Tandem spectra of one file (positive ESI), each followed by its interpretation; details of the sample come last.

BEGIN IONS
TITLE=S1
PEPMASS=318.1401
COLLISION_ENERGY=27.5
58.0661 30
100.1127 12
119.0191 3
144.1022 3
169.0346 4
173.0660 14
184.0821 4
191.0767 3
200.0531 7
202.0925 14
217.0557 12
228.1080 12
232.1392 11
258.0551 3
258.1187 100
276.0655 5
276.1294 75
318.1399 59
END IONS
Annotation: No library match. Formula: undetermined. Losses from the precursor: C2H2O to 276.1294, C2H4O2 to 258.1187, C3H2O3 to 232.1392. Low-mass fragments fit 100.1127 C6H14N+.

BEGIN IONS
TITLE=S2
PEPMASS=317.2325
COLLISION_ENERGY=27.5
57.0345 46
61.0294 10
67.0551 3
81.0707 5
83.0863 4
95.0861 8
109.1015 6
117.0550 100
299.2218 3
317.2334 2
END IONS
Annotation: Tentative composition C17H33O5+.
Fragment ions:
- 57.0345: C3H5O+
- 61.0294: C2H5O2+
- 81.0707: C6H9+
- 95.0861: C7H11+
- 109.1015: C8H13+
- 117.0550: C5H9O3+
- 317.2334: C17H33O5+ precursor

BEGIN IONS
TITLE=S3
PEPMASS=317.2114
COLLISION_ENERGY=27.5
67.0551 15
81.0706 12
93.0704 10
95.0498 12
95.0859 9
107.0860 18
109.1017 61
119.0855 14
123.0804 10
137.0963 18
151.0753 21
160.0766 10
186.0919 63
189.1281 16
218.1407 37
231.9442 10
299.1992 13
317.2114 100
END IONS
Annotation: The ion is C20H29O3+. (p = 0.93).
Fragment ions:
- 67.0551: C5H7+
- 81.0706: C6H9+
- 93.0704: C7H9+
- 95.0498: C6H7O+
- 95.0859: C7H11+
- 107.0860: C8H11+
- 109.1017: C8H13+
- 119.0855: C9H11+
- 123.0804: C8H11O+
- 137.0963: C9H13O+
- 151.0753: C9H11O2+
- 189.1281: C13H17O+
- 317.2114: C20H29O3+ precursor

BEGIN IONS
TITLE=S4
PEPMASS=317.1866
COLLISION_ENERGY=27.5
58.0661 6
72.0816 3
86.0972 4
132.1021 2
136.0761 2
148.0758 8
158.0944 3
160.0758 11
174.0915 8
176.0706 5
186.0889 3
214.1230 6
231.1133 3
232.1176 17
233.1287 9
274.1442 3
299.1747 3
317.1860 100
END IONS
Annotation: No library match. Formula: undetermined. Low-mass fragments fit 136.0761 C8H10NO+, 132.1021 C6H14NO2+.

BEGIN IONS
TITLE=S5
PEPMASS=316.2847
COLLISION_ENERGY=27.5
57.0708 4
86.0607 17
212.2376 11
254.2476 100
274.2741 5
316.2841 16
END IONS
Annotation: Ion C18H38NO3+, likely [M+H]+ of C18H37NO3; structure open. (p = 0.73).
Fragment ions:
- 57.0708: C4H9+
- 86.0607: C4H8NO+
- 212.2376: C14H30N+
- 254.2476: C16H32NO+
- 274.2741: C16H36NO2+
- 316.2841: C18H38NO3+ precursor

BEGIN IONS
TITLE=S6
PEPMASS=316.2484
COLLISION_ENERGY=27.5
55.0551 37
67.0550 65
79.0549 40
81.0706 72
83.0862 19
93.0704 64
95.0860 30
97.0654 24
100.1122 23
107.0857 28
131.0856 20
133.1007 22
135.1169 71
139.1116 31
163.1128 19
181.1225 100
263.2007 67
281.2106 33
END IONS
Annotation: The ion is C17H34NO4+. (p = 0.98).
Fragment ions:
- 55.0551: C4H7+
- 67.0550: C5H7+
- 79.0549: C6H7+
- 81.0706: C6H9+
- 83.0862: C6H11+
- 93.0704: C7H9+
- 95.0860: C7H11+
- 97.0654: C6H9O+
- 107.0857: C8H11+
- 131.0856: C10H11+
- 133.1007: C10H13+
- 135.1169: C10H15+
- 139.1116: C9H15O+
- 163.1128: C11H15O+
- 263.2007: C17H27O2+

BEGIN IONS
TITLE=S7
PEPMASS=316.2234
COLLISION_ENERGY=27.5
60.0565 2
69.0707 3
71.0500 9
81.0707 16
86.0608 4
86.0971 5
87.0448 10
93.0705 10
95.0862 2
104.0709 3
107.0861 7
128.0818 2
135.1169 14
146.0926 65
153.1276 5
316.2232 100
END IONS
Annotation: Tentative composition C15H30N3O4+. The call may need more than this one scan. (p = 0.66).
Fragment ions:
- 71.0500: C4H7O+
- 81.0707: C6H9+
- 86.0608: C4H8NO+
- 86.0971: C5H12N+
- 87.0448: C4H7O2+
- 93.0705: C7H9+
- 104.0709: C4H10NO2+
- 107.0861: C8H11+
- 135.1169: C10H15+
- 146.0926: C5H12N3O2+
- 153.1276: C10H17O+
- 316.2232: C15H30N3O4+ precursor

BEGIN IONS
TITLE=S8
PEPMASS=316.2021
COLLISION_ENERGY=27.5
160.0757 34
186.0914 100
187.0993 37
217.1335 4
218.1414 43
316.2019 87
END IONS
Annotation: Tentative composition C18H26N3O2+. (p = 0.65).
Fragment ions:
- 160.0757: C10H10NO+
- 186.0914: C12H12NO+
- 187.0993: C12H13NO+•
- 218.1414: C13H18N2O+•
- 316.2019: C18H26N3O2+ precursor

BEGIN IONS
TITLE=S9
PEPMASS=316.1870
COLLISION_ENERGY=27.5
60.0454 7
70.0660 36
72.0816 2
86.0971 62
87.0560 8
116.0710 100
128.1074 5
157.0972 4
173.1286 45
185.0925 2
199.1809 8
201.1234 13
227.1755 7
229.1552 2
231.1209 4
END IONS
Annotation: [M+H]+ of C14H25N3O5; a weak lead is Ser-Leu-Pro, CC(C)CC(NC(=O)C(N)CO)C(=O)N1CCCC1C(=O)O or something close to it. (p = 0.52).
Candidates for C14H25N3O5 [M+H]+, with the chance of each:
- Ser-Ile-Pro, CCC(C)C(NC(=O)C(N)CO)C(=O)N1CCCC1C(=O)O 0.17
- Ser-Leu-Pro, CC(C)CC(NC(=O)C(N)CO)C(=O)N1CCCC1C(=O)O 0.05
- Ile-Ser-Pro, CCC(C)C(N)C(=O)NC(CO)C(=O)N1CCCC1C(=O)O 0.05
- other 0.73
Fragment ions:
- 60.0454: C2H6NO+
- 70.0660: C4H8N+
- 86.0971: C5H12N+
- 87.0560: C3H7N2O+
- 116.0710: C5H10NO2+
- 128.1074: C7H14NO+
- 173.1286: C8H17N2O2+
- 199.1809: C11H23N2O+
- 201.1234: C9H17N2O3+
- 227.1755: C12H23N2O2+

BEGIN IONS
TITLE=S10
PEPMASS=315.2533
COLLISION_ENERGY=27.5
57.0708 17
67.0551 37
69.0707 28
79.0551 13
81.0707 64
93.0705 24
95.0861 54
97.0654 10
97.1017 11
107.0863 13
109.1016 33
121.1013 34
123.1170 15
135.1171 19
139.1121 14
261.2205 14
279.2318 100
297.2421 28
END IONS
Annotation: A weak lead: FA 18:1;O2, C18H34O4, [M+H]+. (p = 0.55).
Fragment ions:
- 57.0708: C4H9+
- 67.0551: C5H7+
- 69.0707: C5H9+
- 79.0551: C6H7+
- 81.0707: C6H9+
- 93.0705: C7H9+
- 95.0861: C7H11+
- 97.0654: C6H9O+
- 97.1017: C7H13+
- 107.0863: C8H11+
- 109.1016: C8H13+
- 121.1013: C9H13+
- 123.1170: C9H15+
- 135.1171: C10H15+
- 139.1121: C9H15O+
- 279.2318: C18H31O2+
- 297.2421: C18H33O3+

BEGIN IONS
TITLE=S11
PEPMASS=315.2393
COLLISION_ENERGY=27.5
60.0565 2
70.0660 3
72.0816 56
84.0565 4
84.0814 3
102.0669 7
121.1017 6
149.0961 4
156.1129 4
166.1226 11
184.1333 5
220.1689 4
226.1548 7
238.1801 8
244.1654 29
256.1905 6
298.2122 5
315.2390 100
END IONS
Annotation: Ion C15H31N4O3+, likely [M+H]+ of C15H30N4O3; structure open. (p = 0.70).
Fragment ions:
- 70.0660: C4H8N+
- 72.0816: C4H10N+
- 84.0565: C3H6N3+
- 84.0814: C5H10N+
- 102.0669: C3H8N3O+
- 121.1017: C9H13+
- 149.0961: C10H13O+
- 156.1129: C7H14N3O+
- 166.1226: C10H16NO+
- 184.1333: C10H18NO2+
- 226.1548: C11H20N3O2+
- 238.1801: C14H24NO2+
- 244.1654: C11H22N3O3+
- 256.1905: C14H26NO3+
- 298.2122: C15H28N3O3+
- 315.2390: C15H31N4O3+ precursor

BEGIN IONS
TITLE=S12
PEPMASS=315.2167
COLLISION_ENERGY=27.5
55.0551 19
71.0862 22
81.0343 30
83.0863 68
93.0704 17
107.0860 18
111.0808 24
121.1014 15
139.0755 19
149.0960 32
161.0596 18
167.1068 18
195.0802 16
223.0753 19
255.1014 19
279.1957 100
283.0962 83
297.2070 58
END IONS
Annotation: A weak lead: FA 17:2;O3, C17H30O5, [M+H]+. (p = 0.50).
Fragment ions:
- 55.0551: C4H7+
- 71.0862: C5H11+
- 81.0343: C5H5O+
- 83.0863: C6H11+
- 93.0704: C7H9+
- 107.0860: C8H11+
- 111.0808: C7H11O+
- 121.1014: C9H13+
- 139.0755: C8H11O2+
- 149.0960: C10H13O+
- 161.0596: C10H9O2+
- 167.1068: C10H15O2+
- 279.1957: C17H27O3+
- 297.2070: C17H29O4+

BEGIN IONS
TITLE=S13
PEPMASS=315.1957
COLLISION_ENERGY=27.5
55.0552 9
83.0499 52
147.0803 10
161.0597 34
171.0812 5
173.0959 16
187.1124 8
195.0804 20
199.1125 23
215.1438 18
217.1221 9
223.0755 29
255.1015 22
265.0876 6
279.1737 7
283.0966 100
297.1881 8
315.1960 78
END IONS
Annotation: The ion is C20H27O3+.

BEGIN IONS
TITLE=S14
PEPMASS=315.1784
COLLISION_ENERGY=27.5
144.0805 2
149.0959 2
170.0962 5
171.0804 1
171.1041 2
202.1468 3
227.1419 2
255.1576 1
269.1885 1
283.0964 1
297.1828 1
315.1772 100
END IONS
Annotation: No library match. Formula: undetermined. Losses from the precursor: C2H4O2 to 255.1576. Low-mass fragments fit 149.0959 C10H13O+.

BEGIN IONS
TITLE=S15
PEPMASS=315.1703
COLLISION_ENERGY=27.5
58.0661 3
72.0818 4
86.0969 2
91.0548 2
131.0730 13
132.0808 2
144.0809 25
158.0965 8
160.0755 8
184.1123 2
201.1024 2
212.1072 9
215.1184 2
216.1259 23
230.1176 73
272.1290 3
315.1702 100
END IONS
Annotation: Ion C18H23N2O3+, likely [M+H]+ of C18H22N2O3; structure open. (p = 0.71).
Fragment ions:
- 58.0661: C3H8N+
- 72.0818: C4H10N+
- 131.0730: C9H9N+•
- 144.0809: C10H10N+
- 158.0965: C11H12N+
- 160.0755: C10H10NO+
- 212.1072: C14H14NO+
- 216.1259: C13H16N2O+•
- 230.1176: C14H16NO2+
- 272.1290: C16H18NO3+
- 315.1702: C18H23N2O3+ precursor

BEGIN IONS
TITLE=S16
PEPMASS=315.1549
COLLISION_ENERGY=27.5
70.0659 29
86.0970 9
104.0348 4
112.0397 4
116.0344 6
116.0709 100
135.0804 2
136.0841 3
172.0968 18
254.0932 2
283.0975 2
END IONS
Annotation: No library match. Tentative formulas, best first: C14H23N2O6+, score 0.66. Top candidate: [M+H]+ of C14H22N2O6. Assuming C14H23N2O6+: fragments: 172.0968 C8H14NO3+, 116.0709 C5H10NO2+, 116.0344 C4H6NO3+, 104.0348 C3H6NO3+, 86.0970 C5H12N+, 70.0659 C4H8N+.

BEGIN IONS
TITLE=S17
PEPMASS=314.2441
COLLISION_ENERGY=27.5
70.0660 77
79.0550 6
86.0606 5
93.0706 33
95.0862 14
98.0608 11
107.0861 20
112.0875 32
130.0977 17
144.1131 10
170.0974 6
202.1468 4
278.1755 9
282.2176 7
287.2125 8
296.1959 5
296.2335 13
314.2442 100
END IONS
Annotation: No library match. Formula: undetermined. Losses from the precursor: H2O to 296.2335. Low-mass fragments fit 144.1131 C6H14N3O+, 130.0977 C5H12N3O+, 112.0875 C5H10N3+, 107.0861 C8H11+, 98.0608 C5H8NO+, 95.0862 C7H11+, 93.0706 C7H9+, 86.0606 C4H8NO+.

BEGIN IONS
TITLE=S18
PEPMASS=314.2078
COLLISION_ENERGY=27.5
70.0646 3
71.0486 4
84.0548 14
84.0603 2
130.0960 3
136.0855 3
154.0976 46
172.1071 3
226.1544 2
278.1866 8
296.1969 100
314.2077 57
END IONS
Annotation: [M+H]+ of C15H27N3O4; a weak lead is CC(C)=CCCC(C(=O)O)C1CN(CC(O)CCO)C(=N)N1 or something close to it. (p = 0.52).
Candidates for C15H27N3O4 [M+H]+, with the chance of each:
- CC(C)=CCCC(C(=O)O)C1CN(CC(O)CCO)C(=N)N1 0.36
- other 0.64
Fragment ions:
- 71.0486: C4H7O+
- 84.0548: C3H6N3+
- 154.0976: C7H12N3O+
- 278.1866: C15H24N3O2+
- 296.1969: C15H26N3O3+
- 314.2077: C15H28N3O4+ precursor

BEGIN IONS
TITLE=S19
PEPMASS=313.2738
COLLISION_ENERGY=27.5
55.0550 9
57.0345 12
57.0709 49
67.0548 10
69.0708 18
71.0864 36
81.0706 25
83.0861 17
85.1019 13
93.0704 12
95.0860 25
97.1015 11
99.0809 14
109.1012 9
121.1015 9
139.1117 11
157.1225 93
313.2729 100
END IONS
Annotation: Likely the lipid MG 16:0 (C19H38O4, [M+H-H2O]+). (p = 0.77).
Fragment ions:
- 55.0550: C4H7+
- 57.0345: C3H5O+
- 57.0709: C4H9+
- 67.0548: C5H7+
- 69.0708: C5H9+
- 71.0864: C5H11+
- 81.0706: C6H9+
- 83.0861: C6H11+
- 85.1019: C6H13+
- 93.0704: C7H9+
- 95.0860: C7H11+
- 97.1015: C7H13+
- 99.0809: C6H11O+
- 109.1012: C8H13+
- 121.1015: C9H13+
- 139.1117: C9H15O+
- 157.1225: C9H17O2+
- 313.2729: C19H37O3+ precursor

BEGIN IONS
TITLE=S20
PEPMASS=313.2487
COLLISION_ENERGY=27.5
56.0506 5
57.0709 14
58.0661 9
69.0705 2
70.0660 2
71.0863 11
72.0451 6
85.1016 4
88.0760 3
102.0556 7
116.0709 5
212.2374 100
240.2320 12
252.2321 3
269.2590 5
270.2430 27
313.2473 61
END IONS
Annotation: Ion C17H33N2O3+, likely [M+H]+ of C17H32N2O3; structure open. (p = 0.72).
Fragment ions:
- 56.0506: C3H6N+
- 57.0709: C4H9+
- 58.0661: C3H8N+
- 71.0863: C5H11+
- 72.0451: C3H6NO+
- 85.1016: C6H13+
- 102.0556: C4H8NO2+
- 116.0709: C5H10NO2+
- 212.2374: C14H30N+
- 240.2320: C15H30NO+
- 269.2590: C16H33N2O+
- 270.2430: C16H32NO2+
- 313.2473: C17H33N2O3+ precursor

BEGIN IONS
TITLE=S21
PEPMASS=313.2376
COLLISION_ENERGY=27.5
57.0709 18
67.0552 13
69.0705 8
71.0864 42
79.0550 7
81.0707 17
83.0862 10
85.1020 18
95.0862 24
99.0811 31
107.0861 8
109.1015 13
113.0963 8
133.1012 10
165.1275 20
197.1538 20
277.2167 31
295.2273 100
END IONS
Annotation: Ion C18H33O4+, likely [M+H]+ of C18H32O4; structure open. (p = 0.85).
Fragment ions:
- 57.0709: C4H9+
- 67.0552: C5H7+
- 69.0705: C5H9+
- 71.0864: C5H11+
- 79.0550: C6H7+
- 81.0707: C6H9+
- 83.0862: C6H11+
- 85.1020: C6H13+
- 95.0862: C7H11+
- 99.0811: C6H11O+
- 107.0861: C8H11+
- 109.1015: C8H13+
- 113.0963: C7H13O+
- 133.1012: C10H13+
- 165.1275: C11H17O+
- 197.1538: C12H21O2+
- 277.2167: C18H29O2+
- 295.2273: C18H31O3+

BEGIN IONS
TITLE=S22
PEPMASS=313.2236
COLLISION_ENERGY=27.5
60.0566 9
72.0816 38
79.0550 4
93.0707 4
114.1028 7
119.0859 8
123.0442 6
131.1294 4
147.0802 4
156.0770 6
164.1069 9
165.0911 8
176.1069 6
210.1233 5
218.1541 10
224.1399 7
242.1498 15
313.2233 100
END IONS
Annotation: Tentative composition C15H29N4O3+. (p = 0.62).
Fragment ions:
- 72.0816: C4H10N+
- 79.0550: C6H7+
- 93.0707: C7H9+
- 114.1028: C5H12N3+
- 119.0859: C9H11+
- 123.0442: C7H7O2+
- 131.1294: C5H15N4+
- 147.0802: C10H11O+
- 156.0770: C6H10N3O2+
- 164.1069: C10H14NO+
- 165.0911: C10H13O2+
- 210.1233: C10H16N3O2+
- 218.1541: C14H20NO+
- 224.1399: C11H18N3O2+
- 242.1498: C11H20N3O3+
- 313.2233: C15H29N4O3+ precursor

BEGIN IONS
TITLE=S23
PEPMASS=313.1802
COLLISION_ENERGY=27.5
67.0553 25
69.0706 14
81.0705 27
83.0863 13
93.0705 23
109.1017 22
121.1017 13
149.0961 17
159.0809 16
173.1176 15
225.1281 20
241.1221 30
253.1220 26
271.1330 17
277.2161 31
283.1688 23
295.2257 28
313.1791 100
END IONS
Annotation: The ion is C20H25O3+. (p = 0.97).
Fragment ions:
- 67.0553: C5H7+
- 69.0706: C5H9+
- 81.0705: C6H9+
- 83.0863: C6H11+
- 93.0705: C7H9+
- 109.1017: C8H13+
- 121.1017: C9H13+
- 149.0961: C10H13O+
- 159.0809: C11H11O+
- 173.1176: C9H17O3+
- 225.1281: C16H17O+
- 241.1221: C16H17O2+
- 253.1220: C17H17O2+
- 271.1330: C17H19O3+
- 283.1688: C19H23O2+
- 313.1791: C20H25O3+ precursor

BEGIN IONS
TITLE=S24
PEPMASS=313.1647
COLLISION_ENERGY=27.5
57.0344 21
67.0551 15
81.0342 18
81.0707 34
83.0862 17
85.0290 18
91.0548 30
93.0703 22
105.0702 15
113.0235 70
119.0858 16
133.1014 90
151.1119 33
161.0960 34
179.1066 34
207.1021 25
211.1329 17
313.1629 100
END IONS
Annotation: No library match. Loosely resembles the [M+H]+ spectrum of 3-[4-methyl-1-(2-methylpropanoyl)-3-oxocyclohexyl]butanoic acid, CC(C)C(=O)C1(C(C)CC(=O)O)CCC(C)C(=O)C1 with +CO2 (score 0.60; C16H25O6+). Tentative formulas, best first: C16H25O6+, score 0.71. Top candidate: [M+H]+ of C16H24O6. Assuming C16H25O6+: fragment formulas: 211.1329 C12H19O3+, 207.1021 C12H15O3+, 179.1066 C11H15O2+, 161.0960 C11H13O+, 151.1119 C10H15O+, 133.1014 C10H13+, 119.0858 C9H11+, 113.0235 C5H5O3+, 105.0702 C8H9+, 93.0703 C7H9+, 91.0548 C7H7+, 85.0290 C4H5O2+, 83.0862 C6H11+, 81.0707 C6H9+, 81.0342 C5H5O+, 67.0551 C5H7+, 57.0344 C3H5O+. Losses from the precursor: C6H10O5 to 151.1119, C6H12O6 to 133.1014.

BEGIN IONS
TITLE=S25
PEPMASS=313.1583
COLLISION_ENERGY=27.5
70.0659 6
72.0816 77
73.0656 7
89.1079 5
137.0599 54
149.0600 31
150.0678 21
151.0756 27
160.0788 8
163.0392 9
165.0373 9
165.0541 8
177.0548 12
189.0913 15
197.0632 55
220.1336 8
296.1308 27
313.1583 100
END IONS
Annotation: Tentative composition C15H25N2O3S+. (p = 0.60).
Fragment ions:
- 70.0659: C4H8N+
- 72.0816: C4H10N+
- 73.0656: C4H9O+
- 89.1079: C4H13N2+
- 137.0599: C8H9O2+
- 149.0600: C9H9O2+
- 150.0678: C9H10O2+•
- 151.0756: C9H11O2+
- 160.0788: C7H14NOS+
- 163.0392: C9H7O3+
- 165.0373: C9H9OS+
- 165.0541: C9H9O3+
- 177.0548: C10H9O3+
- 189.0913: C12H13O2+
- 197.0632: C10H13O2S+
- 220.1336: C13H18NO2+
- 313.1583: C15H25N2O3S+ precursor

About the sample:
Species named by the depositors: Selaginella moellendorffii
Acquired on: Q Exactive
Dataset: Reference metabolome of Selaginella moellendorffii, several tissues, redundant spectra removed
